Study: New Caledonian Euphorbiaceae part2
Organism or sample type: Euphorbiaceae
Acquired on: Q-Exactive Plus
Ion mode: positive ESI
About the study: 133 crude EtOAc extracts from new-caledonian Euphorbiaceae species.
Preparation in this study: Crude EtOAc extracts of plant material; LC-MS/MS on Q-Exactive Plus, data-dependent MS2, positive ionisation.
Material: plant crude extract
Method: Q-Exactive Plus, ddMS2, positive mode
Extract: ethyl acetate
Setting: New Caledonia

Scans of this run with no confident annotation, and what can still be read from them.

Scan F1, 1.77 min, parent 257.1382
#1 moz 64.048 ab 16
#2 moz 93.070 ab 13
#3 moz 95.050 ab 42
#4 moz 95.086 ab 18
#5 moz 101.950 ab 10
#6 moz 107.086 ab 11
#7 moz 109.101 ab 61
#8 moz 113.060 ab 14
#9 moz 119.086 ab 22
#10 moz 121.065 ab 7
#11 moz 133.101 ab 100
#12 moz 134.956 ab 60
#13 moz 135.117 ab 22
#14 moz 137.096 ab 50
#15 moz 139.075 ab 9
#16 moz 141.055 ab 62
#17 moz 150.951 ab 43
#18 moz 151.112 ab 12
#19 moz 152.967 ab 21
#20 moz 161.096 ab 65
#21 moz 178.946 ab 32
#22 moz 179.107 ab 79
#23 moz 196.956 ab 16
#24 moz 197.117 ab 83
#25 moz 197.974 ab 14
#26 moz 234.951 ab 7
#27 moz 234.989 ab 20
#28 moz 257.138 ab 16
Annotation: Low-mass fragments fit 151.112 C10H15O+, 141.055 C7H9O3+, 137.096 C9H13O+, 135.117 C10H15+, 133.101 C10H13+, 121.065 C8H9O+, 119.086 C9H11+, 113.060 C6H9O2+, 109.101 C8H13+, 107.086 C8H11+, 95.086 C7H11+, 95.050 C6H7O+, 93.070 C7H9+.

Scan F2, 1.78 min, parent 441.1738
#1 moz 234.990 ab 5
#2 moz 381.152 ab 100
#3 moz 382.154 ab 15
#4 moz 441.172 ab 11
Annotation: No annotation.

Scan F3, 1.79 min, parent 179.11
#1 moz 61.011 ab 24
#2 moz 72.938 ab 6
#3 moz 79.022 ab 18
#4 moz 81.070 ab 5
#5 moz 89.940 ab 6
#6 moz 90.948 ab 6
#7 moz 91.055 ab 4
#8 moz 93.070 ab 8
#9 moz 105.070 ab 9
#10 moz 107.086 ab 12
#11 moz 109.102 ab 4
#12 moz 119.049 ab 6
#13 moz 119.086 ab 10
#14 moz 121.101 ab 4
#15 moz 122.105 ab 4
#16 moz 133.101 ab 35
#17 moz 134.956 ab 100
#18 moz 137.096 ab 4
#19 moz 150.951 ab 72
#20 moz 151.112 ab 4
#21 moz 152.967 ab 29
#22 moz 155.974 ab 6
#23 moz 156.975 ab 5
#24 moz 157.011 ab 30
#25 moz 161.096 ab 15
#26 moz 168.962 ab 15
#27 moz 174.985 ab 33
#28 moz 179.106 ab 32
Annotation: Not annotated.

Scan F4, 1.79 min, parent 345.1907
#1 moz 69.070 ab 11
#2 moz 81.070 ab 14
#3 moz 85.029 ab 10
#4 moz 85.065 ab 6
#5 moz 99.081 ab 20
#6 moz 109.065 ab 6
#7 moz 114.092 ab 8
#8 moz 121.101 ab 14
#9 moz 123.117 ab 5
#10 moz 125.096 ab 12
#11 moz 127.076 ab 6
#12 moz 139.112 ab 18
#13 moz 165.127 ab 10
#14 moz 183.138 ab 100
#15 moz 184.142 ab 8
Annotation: Low-mass fragments fit 165.127 C11H17O+, 139.112 C9H15O+, 127.076 C7H11O2+, 125.096 C8H13O+, 114.092 C6H12NO+, 109.065 C7H9O+, 99.081 C6H11O+, 85.065 C5H9O+, 85.029 C4H5O2+, 81.070 C6H9+, 69.070 C5H9+.

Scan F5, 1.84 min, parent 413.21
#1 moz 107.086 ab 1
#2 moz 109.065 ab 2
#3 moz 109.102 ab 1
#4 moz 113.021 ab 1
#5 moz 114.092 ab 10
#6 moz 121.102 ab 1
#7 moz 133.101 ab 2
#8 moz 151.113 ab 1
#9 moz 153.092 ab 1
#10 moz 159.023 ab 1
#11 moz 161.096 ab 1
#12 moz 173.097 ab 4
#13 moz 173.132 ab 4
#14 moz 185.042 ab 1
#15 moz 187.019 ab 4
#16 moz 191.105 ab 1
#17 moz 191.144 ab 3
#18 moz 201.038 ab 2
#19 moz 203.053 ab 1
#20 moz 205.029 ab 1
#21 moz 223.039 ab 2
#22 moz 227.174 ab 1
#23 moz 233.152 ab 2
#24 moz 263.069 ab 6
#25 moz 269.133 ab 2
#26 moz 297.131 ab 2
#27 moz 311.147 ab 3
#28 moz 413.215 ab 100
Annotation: Low-mass fragments fit 173.132 C13H17+, 153.092 C9H13O2+, 133.101 C10H13+, 114.092 C6H12NO+, 109.065 C7H9O+, 107.086 C8H11+.

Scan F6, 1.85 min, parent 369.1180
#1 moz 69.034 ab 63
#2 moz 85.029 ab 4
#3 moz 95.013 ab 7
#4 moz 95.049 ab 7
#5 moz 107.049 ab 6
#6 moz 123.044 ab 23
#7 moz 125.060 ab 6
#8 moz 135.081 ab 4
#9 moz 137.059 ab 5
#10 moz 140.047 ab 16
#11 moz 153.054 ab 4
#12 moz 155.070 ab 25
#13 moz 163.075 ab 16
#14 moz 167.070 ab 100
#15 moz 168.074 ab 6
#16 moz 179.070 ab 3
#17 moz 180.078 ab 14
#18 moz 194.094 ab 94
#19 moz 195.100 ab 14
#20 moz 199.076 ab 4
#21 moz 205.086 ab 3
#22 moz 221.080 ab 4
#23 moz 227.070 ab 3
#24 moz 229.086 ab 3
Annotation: Low-mass fragments fit 155.070 C8H11O3+, 125.060 C7H9O2+, 123.044 C7H7O2+, 107.049 C7H7O+, 95.049 C6H7O+, 95.013 C5H3O2+.

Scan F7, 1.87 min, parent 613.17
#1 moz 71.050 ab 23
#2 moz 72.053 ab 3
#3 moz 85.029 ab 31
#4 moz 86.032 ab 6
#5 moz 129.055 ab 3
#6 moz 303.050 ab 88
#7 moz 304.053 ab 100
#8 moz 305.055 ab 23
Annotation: Low-mass fragments fit 85.029 C4H5O2+, 71.050 C4H7O+.

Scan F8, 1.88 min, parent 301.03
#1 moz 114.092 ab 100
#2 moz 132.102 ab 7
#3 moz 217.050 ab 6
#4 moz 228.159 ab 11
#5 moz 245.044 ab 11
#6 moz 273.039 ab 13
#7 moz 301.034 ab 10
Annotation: Unassigned.

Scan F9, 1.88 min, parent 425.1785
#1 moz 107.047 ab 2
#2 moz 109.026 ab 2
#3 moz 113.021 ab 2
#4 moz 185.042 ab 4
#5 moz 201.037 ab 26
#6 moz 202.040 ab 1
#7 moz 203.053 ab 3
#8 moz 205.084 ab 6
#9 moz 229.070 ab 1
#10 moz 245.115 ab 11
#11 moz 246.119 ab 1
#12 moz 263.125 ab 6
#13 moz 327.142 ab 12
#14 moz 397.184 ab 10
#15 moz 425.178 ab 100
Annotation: Unassigned.

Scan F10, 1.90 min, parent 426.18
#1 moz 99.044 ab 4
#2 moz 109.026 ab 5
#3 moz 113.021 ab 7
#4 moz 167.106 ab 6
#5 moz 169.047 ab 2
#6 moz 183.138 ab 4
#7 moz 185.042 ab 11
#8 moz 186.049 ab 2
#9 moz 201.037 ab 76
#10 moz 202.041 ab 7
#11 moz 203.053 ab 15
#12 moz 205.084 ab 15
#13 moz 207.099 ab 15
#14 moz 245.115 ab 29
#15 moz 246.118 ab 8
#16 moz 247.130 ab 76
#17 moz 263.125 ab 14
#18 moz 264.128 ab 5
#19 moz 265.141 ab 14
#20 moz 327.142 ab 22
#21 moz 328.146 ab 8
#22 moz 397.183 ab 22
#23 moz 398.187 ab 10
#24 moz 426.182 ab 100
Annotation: Tentative composition C19H30NaO9+. The selected precursor is its M+1 isotope peak.

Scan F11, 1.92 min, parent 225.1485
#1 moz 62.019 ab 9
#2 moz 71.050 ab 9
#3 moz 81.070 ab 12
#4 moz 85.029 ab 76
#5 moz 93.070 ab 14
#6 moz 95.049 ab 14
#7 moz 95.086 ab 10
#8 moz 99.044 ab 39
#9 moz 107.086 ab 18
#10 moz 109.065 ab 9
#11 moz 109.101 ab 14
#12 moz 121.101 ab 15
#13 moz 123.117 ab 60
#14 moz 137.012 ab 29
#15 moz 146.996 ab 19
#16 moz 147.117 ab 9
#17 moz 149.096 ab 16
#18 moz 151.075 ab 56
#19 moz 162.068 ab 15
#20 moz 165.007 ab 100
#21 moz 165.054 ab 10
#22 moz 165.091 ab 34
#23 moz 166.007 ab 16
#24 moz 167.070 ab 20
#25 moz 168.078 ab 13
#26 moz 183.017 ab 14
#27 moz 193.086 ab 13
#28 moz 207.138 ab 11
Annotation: Low-mass fragments fit 149.096 C10H13O+, 123.117 C9H15+, 109.101 C8H13+, 109.065 C7H9O+, 107.086 C8H11+, 99.044 C5H7O2+, 95.086 C7H11+, 95.049 C6H7O+, 93.070 C7H9+, 85.029 C4H5O2+, 81.070 C6H9+, 71.050 C4H7O+.

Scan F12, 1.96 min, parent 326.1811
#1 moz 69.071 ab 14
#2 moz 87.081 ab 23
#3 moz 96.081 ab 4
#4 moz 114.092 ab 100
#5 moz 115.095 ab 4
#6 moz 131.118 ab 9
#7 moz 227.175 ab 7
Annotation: Low-mass fragments fit 114.092 C6H12NO+, 87.081 C5H11O+.

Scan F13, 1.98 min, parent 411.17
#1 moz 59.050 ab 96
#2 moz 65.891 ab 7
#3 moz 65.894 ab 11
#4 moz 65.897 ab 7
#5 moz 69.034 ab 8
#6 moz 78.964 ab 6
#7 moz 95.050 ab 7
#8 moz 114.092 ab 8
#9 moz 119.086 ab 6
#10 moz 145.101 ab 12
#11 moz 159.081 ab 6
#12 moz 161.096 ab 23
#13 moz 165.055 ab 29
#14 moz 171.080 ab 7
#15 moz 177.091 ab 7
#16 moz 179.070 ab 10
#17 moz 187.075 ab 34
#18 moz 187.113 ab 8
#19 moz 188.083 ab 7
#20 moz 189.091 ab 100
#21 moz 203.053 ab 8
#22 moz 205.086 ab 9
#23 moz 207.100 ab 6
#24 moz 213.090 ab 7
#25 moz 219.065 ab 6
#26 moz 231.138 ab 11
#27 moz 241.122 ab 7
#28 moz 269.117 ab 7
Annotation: Low-mass fragments fit 171.080 C12H11O+, 145.101 C11H13+, 114.092 C6H12NO+, 95.050 C6H7O+.

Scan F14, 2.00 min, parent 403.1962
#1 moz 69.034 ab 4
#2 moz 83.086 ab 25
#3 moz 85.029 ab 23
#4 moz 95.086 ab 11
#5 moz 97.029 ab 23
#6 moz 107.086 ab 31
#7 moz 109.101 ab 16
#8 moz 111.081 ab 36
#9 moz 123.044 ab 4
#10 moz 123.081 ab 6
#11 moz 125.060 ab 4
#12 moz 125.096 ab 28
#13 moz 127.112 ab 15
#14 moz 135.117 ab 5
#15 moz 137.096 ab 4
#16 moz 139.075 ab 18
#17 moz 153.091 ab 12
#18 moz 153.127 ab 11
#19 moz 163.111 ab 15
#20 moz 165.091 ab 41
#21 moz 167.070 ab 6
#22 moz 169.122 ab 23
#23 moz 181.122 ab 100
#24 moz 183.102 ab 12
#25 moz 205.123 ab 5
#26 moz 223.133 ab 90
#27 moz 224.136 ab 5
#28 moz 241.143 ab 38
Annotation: Low-mass fragments fit 135.117 C10H15+, 127.112 C8H15O+, 125.096 C8H13O+, 123.081 C8H11O+, 111.081 C7H11O+, 109.101 C8H13+, 107.086 C8H11+, 97.029 C5H5O2+, 95.086 C7H11+, 85.029 C4H5O2+, 83.086 C6H11+.

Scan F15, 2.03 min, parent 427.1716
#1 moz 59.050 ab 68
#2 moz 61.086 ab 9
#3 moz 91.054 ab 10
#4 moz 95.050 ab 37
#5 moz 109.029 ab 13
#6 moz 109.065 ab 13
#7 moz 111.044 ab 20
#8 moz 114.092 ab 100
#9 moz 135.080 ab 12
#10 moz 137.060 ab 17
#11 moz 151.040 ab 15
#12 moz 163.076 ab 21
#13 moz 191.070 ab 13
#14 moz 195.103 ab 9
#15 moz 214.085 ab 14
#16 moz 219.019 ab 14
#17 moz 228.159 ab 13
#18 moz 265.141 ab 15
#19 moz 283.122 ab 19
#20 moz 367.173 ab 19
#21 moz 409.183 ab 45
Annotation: Low-mass fragments fit 137.060 C8H9O2+, 135.080 C9H11O+, 114.092 C6H12NO+, 111.044 C6H7O2+, 109.029 C6H5O2+, 95.050 C6H7O+, 91.054 C7H7+.

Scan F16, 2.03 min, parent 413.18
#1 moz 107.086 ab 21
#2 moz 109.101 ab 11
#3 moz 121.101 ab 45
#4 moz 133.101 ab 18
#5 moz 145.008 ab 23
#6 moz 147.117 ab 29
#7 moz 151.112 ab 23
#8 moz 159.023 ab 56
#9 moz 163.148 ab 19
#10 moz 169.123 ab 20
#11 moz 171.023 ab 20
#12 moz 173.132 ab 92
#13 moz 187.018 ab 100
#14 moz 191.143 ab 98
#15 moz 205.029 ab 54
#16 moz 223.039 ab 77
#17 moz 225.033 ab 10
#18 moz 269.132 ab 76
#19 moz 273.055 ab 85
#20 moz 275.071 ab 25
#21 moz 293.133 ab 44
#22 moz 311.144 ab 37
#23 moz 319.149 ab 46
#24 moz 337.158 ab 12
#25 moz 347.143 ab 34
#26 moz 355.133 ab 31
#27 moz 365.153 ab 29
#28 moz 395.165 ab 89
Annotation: Low-mass fragments fit 173.132 C13H17+, 169.123 C10H17O2+, 163.148 C12H19+, 151.112 C10H15O+, 147.117 C11H15+, 133.101 C10H13+, 109.101 C8H13+, 107.086 C8H11+.

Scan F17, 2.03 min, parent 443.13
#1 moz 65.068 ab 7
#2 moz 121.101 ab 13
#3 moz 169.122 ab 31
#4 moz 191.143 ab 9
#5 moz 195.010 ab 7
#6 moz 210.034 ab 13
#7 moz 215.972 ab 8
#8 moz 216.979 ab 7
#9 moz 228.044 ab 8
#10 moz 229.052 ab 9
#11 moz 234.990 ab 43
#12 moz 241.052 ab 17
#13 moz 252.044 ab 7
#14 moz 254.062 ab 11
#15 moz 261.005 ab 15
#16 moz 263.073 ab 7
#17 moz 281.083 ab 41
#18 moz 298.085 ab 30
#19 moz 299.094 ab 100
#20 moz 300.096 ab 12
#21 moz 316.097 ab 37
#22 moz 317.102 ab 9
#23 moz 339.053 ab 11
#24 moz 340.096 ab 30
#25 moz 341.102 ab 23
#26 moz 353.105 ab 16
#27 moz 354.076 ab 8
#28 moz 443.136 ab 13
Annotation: Probably not a sample metabolite as such: iron adduct ion, FeC18H31N2O5S+.

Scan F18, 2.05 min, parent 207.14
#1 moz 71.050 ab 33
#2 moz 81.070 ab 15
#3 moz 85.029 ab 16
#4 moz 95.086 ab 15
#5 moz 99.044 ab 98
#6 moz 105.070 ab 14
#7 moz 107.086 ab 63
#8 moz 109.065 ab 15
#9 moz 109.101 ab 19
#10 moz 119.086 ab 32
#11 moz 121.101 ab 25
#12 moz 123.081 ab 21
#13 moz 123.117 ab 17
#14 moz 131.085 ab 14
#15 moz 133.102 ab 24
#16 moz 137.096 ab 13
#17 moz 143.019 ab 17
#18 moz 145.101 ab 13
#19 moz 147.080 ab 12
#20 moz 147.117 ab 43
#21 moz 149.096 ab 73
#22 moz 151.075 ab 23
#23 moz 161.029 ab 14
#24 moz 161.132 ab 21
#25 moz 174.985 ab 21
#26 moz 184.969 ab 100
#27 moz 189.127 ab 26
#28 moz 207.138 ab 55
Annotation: Low-mass fragments fit 133.102 C10H13+, 123.117 C9H15+, 123.081 C8H11O+, 119.086 C9H11+, 109.101 C8H13+, 109.065 C7H9O+, 107.086 C8H11+, 105.070 C8H9+, 99.044 C5H7O2+, 95.086 C7H11+, 85.029 C4H5O2+, 81.070 C6H9+, 71.050 C4H7O+.

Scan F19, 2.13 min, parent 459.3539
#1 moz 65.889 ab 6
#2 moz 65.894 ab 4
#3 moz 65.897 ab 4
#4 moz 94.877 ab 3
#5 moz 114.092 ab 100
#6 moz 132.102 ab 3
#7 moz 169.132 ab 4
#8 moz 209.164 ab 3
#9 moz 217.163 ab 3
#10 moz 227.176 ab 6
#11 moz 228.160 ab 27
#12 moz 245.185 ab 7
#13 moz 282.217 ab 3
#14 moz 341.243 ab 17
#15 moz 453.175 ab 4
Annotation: Low-mass fragments fit 114.092 C6H12NO+.
